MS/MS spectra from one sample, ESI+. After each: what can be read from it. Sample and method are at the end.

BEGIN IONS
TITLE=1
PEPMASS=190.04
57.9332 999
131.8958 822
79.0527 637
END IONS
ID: Reads as inorganic or metal-containing ion. A better scan would help confirm this. (p = 0.78). Observed at 17.7 min.

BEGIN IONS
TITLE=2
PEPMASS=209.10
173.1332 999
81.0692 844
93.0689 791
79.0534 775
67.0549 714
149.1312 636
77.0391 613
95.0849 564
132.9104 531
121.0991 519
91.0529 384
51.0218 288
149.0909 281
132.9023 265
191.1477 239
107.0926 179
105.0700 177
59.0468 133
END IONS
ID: Reads as inorganic or metal-containing ion. A better scan would help confirm this. (p = 0.78). Observed at 17.7 min.

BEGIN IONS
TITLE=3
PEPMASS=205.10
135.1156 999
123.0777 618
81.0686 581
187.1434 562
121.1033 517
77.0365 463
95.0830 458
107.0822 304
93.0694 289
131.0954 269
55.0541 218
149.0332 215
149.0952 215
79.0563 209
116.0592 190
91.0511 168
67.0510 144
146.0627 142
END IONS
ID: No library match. Formula: undetermined. Low-mass fragments fit 55.0541 C4H7+. Observed at 17.7 min.

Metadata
Source: Mus musculus
Mass spectrometer: ABI Sciex 5600 TripleTOF
Preparation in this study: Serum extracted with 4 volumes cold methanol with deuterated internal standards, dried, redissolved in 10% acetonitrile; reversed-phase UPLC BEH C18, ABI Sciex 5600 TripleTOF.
Treatment: none (chow diet)
Material: serum
Genotype: wild type
Sample: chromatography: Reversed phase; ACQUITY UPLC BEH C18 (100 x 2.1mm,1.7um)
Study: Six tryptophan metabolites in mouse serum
